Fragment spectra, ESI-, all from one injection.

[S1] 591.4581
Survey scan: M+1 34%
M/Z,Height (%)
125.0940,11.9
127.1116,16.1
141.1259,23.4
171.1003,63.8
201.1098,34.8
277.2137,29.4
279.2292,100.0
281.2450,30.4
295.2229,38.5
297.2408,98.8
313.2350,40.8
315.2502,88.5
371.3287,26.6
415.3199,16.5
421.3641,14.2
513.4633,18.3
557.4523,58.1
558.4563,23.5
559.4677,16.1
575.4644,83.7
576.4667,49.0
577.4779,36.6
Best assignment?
Best ion formula, uncertain: C36H63O6-. This scan alone may not settle the call. It comes off at 10.2 min. CE 45.
Peak formulas, by exact mass: 127.1116 C8H15O-; 171.1003 C9H15O3-; 277.2137 C18H29O2-; 279.2292 C18H31O2-; 281.2450 C18H33O2-; 297.2408 C18H33O3-; 313.2350 C18H33O4-; 315.2502 C18H35O4-; 371.3287 C26H43O-; 415.3199 C27H43O3- (loss of C9H20O3); 421.3641 C27H49O3- (loss of C9H14O3); 513.4633 C35H61O2- (loss of CH2O4)

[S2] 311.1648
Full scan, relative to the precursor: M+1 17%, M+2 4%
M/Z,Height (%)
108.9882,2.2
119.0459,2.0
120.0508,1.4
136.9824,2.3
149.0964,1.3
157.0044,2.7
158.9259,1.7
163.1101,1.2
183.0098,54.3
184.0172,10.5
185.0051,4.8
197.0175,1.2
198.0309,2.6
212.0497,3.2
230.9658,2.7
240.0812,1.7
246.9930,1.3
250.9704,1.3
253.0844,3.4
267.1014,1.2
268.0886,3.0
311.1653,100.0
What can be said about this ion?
Ion C17H27O3S-, likely [M-H]- of C17H28O3S; structure open. Class: Benzene and substituted derivatives. This scan alone may not settle the call. It comes off at 10.3 min. CE 22.
Peak formulas, by exact mass: 183.0098 C8H7O3S- (loss of C9H20); 311.1653 precursor
Possible structures for C17H28O3S [M-H]- (probability): 0.13 4-undecan-3-ylbenzenesulfonic acid, CCCCCCCCC(CC)c1ccc(S(=O)(=O)O)cc1; 0.07 4-undecan-2-ylbenzenesulfonic acid, CCCCCCCCCC(C)c1ccc(S(=O)(=O)O)cc1; 0.03 C11-LAS, CCCCCCC(CCCC)c1ccc(S(=O)(=O)O)cc1; 0.77 other

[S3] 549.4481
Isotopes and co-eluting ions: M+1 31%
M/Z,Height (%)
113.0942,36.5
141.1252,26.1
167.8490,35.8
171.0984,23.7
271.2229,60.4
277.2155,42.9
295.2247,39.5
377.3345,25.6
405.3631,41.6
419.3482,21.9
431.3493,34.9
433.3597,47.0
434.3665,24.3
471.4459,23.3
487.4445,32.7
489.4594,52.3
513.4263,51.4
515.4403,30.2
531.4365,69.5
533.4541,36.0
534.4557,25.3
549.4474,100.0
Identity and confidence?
Best ion formula, uncertain: C33H62N2O2P-. This scan alone may not settle the call. It comes off at 10.3 min. CE 41.

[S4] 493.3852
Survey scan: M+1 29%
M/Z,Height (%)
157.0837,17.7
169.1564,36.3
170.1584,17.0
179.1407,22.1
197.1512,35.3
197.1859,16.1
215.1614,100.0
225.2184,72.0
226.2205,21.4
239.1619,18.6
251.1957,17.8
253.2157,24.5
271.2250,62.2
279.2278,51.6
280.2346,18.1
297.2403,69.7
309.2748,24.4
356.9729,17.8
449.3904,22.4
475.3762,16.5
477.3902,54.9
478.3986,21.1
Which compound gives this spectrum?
Mass differences fit H2O to 475.3762. It comes off at 10.3 min. CE 37.

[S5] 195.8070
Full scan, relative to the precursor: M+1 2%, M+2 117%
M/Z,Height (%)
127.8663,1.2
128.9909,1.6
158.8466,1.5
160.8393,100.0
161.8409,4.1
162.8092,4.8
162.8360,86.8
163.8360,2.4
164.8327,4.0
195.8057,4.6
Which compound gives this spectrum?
Likely inorganic or metal-containing ion. It comes off at 10.3 min. CE 13.2.

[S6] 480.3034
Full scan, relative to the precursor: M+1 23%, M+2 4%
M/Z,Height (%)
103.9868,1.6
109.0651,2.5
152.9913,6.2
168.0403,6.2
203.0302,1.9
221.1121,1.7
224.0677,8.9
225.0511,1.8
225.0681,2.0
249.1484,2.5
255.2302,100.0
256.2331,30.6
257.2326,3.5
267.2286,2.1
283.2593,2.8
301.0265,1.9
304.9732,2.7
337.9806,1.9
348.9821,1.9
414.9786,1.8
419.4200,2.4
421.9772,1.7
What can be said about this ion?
Ion C23H47NO7P-, likely [M-H]- of C23H48NO7P; structure open. Class: Glycerophospholipids. It comes off at 10.3 min. CE 36.
Peak formulas, by exact mass: 224.0677 C7H15NO5P-; 255.2302 C16H31O2-
Possible structures for C23H48NO7P [M-H]- (probability): 0.26 CCCCCCCCCCCCCCCC(=O)OCC(O)COP(=O)(O)OCCN(C)C; 0.05 CCCCCCCCCCCCCCCC(=O)OC(COCC)COP(=O)(O)OCCN; 0.69 other

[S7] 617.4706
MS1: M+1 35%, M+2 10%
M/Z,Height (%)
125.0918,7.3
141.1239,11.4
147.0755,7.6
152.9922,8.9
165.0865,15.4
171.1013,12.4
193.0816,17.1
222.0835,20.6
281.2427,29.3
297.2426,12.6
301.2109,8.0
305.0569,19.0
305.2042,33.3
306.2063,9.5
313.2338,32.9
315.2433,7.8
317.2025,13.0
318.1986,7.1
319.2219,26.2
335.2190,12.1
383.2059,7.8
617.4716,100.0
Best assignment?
Composition C36H66NaO6-; not identified further. Another ion of the same compound would help confirm this. It comes off at 10.3 min. CE 47.

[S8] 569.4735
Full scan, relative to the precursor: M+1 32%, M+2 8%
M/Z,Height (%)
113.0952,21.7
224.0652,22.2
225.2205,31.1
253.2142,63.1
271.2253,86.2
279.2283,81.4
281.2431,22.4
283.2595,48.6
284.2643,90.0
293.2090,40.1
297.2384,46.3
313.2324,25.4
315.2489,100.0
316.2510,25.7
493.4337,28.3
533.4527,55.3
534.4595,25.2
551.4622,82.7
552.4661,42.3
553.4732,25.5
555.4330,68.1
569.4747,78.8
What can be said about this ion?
Best ion formula, uncertain: C34H65O6-. This scan alone may not settle the call. Some main peaks are unassigned, so the spectrum may be mixed. It comes off at 10.3 min. CE 43.

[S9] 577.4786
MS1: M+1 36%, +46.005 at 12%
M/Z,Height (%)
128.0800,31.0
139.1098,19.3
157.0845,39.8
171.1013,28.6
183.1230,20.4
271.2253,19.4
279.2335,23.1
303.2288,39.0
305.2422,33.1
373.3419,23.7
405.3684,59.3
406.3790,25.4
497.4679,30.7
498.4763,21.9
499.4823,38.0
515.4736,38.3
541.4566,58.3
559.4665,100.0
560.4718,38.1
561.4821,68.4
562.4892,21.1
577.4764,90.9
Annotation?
Best ion formula, uncertain: C36H65O5-. It comes off at 10.3 min. CE 44.

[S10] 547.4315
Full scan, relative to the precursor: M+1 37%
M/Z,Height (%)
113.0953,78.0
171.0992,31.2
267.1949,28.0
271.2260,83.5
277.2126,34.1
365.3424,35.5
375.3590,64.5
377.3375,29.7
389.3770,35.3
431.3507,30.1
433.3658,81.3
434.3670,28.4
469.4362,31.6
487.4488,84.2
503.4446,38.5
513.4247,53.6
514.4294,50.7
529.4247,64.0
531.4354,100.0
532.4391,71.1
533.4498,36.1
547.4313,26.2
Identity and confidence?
Best ion formula, uncertain: C34H59O5-. Another ion of the same compound would help confirm this. It comes off at 10.3 min. CE 41.

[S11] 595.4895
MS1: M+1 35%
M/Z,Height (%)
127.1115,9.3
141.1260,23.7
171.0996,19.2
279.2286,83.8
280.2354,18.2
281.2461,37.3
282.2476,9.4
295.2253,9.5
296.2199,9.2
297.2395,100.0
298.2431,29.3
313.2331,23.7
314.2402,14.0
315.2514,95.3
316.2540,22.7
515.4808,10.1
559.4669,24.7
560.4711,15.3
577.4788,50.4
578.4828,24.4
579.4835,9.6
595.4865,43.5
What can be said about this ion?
Composition C36H67O6-; not identified further. Class: Fatty Acyls. This scan alone may not settle the call. It comes off at 10.3 min. CE 45.
Peak formulas, by exact mass: 127.1115 C8H15O-; 281.2461 C18H33O2-; 295.2253 C18H31O3-; 297.2395 C18H33O3-; 315.2514 C18H35O4-; 515.4808 C35H63O2- (loss of CH4O4); 559.4669 C36H63O4- (loss of 2 H2O); 577.4788 C36H65O5- (loss of H2O); 595.4865 precursor

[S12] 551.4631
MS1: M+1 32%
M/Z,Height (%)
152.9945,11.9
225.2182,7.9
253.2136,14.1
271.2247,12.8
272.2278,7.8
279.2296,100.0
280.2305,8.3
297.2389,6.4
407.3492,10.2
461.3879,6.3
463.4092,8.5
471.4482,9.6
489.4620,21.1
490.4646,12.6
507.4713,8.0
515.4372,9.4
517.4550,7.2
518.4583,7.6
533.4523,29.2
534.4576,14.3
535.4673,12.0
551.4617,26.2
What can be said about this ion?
Best ion formula, uncertain: C34H63O5-. Another ion of the same compound would help confirm this. It comes off at 10.4 min. CE 42.
Peak formulas, by exact mass: 271.2247 C16H31O3-; 279.2296 C18H31O2-; 407.3492 C26H47O3- (loss of C8H16O2); 463.4092 C30H55O3- (loss of C4H8O2); 489.4620 C33H61O2- (loss of CH2O3); 507.4713 C33H63O3- (loss of CO2); 533.4523 C34H61O4- (loss of H2O); 551.4617 precursor

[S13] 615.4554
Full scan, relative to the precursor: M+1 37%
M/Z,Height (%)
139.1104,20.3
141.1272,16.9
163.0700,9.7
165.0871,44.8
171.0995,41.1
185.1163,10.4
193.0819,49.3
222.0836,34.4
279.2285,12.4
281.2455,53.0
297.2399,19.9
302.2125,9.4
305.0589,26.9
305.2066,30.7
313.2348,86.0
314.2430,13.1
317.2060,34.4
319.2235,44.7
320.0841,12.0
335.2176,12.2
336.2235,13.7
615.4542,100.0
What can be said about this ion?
Ion C36H64NaO6-, likely [M+Na-2H]- of C36H66O6; structure open. Another ion of the same compound would help confirm this. It comes off at 10.4 min. CE 47.
Peak formulas, by exact mass: 141.1272 C9H17O-; 171.0995 C7H16NaO3-; 185.1163 C10H17O3-; 193.0819 C9H14NaO3-; 279.2285 C16H32NaO2-; 305.2066 C17H30NaO3-; 317.2060 C18H30NaO3-; 335.2176 C18H32NaO4-; 615.4542 precursor

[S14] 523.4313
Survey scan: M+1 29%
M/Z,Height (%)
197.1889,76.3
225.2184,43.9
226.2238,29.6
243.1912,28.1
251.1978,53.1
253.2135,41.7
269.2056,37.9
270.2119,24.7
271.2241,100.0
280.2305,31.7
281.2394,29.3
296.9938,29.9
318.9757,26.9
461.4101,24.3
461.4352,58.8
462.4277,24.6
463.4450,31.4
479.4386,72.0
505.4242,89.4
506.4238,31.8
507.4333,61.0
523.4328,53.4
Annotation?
Best ion formula, uncertain: C32H59O5-. This scan alone may not settle the call. Some main peaks are unassigned, so the spectrum may be mixed. It comes off at 10.4 min. CE 39.

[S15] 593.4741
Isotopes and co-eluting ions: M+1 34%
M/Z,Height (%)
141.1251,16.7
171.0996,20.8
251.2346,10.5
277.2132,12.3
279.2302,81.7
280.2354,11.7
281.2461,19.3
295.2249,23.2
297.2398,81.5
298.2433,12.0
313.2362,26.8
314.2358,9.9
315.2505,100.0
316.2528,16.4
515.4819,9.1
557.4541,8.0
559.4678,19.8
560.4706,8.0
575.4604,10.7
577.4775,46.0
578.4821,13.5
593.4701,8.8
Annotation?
Best ion formula, uncertain: C36H65O6-. Another ion of the same compound would help confirm this. It comes off at 10.5 min. CE 45.
Peak formulas, by exact mass: 251.2346 C17H31O-; 279.2302 C18H31O2-; 281.2461 C18H33O2-; 295.2249 C18H31O3-; 297.2398 C18H33O3-; 313.2362 C18H33O4-; 315.2505 C18H35O4-; 515.4819 C35H63O2- (loss of CH2O4); 557.4541 C36H61O4- (loss of 2 H2O); 575.4604 C36H63O5- (loss of H2O); 593.4701 precursor

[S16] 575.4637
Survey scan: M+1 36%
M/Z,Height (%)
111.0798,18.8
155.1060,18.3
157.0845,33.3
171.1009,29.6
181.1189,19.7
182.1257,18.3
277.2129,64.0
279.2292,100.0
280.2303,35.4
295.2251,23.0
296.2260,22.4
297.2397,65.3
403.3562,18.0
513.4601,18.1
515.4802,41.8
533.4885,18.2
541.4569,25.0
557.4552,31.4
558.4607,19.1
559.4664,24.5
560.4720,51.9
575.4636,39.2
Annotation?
Best ion formula, uncertain: C36H63O5-. It comes off at 10.5 min. CE 44.
Peak formulas, by exact mass: 111.0798 C7H11O-; 155.1060 C9H15O2-; 171.1009 C9H15O3-; 279.2292 C18H31O2-; 295.2251 C18H31O3-; 297.2397 C18H33O3-; 403.3562 C27H47O2- (loss of C9H16O3); 557.4552 C36H61O4- (loss of H2O); 558.4607 C36H62O4-•; 575.4636 precursor

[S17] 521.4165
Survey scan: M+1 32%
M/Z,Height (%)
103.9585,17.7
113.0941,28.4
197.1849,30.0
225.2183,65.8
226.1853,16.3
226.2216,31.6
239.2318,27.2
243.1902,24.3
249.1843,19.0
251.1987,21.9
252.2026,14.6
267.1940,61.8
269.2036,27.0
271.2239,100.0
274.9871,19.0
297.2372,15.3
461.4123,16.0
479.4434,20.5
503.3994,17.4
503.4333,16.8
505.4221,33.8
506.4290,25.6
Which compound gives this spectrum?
Best ion formula, uncertain: C32H57O5-. Some main peaks are unassigned, so the spectrum may be mixed. It comes off at 10.5 min. CE 39.

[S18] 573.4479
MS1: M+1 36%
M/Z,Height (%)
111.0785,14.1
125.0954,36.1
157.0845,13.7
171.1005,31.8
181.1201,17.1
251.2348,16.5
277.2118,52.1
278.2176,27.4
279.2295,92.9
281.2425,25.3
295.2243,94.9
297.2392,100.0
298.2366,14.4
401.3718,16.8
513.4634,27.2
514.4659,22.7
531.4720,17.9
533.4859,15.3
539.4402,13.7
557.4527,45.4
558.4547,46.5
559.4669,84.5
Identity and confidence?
Best ion formula, uncertain: C36H61O5-. This scan alone may not settle the call. Some main peaks are unassigned, so the spectrum may be mixed. It comes off at 10.6 min. CE 43.

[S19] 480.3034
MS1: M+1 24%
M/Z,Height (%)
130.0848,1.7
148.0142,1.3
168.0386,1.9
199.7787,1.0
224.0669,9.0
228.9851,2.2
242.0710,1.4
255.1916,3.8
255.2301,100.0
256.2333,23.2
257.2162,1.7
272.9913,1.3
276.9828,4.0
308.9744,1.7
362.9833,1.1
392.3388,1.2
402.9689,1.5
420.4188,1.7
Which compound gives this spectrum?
Ion C23H47NO7P-, likely [M-H]- of C23H48NO7P; structure open. It comes off at 10.6 min. CE 36.
Peak formulas, by exact mass: 224.0669 C7H15NO5P-; 255.2301 C16H31O2-
Possible structures for C23H48NO7P [M-H]- (probability): 0.26 CCCCCCCCCCCCCCCC(=O)OCC(O)COP(=O)(O)OCCN(C)C; 0.05 CCCCCCCCCCCCCCCC(=O)OC(COCC)COP(=O)(O)OCCN; 0.69 other

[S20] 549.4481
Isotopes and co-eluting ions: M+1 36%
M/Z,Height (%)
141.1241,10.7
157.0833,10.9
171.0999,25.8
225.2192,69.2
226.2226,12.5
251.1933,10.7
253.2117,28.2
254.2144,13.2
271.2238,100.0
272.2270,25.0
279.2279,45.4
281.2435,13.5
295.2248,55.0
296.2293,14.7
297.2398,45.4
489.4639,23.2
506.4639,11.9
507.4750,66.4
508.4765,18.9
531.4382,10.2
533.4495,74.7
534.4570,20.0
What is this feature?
Mass differences fit H2O to 531.4382. It comes off at 10.7 min. CE 41.

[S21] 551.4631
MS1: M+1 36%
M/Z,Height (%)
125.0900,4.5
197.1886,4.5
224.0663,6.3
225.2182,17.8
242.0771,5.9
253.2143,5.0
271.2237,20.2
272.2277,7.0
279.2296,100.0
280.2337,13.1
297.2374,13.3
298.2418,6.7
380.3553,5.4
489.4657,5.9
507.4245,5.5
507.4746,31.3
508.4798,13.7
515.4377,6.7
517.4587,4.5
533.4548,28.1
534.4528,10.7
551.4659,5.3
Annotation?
Best ion formula, uncertain: C34H63O5-. This scan alone may not settle the call. It comes off at 10.7 min. CE 42.
Peak formulas, by exact mass: 197.1886 C13H25O-; 253.2143 C16H29O2-; 279.2296 C18H31O2-; 489.4657 C33H61O2- (loss of CH2O3); 507.4746 C33H63O3- (loss of CO2); 533.4548 C34H61O4- (loss of H2O); 551.4659 precursor

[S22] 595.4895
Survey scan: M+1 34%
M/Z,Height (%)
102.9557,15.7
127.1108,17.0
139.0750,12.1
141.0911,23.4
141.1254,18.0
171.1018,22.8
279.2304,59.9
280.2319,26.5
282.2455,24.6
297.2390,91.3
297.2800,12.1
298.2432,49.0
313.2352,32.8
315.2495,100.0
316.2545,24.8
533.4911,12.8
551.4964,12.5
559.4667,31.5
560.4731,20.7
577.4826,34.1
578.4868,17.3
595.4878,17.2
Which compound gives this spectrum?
Best ion formula, uncertain: C36H67O6-. This spectrum alone may not be enough to confirm it. Some main peaks are unassigned, so the spectrum may be mixed. It comes off at 10.7 min. CE 45.

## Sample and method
Sample origin: Homo sapiens
Mass spectrometer: Agilent 6550 QTOF
Method: RPLC negative mode
Material: follicular fluid
Clinical group: unexplained infertility
Sample metadata: fertility status: UI; sample source: Follicular fluid
Study: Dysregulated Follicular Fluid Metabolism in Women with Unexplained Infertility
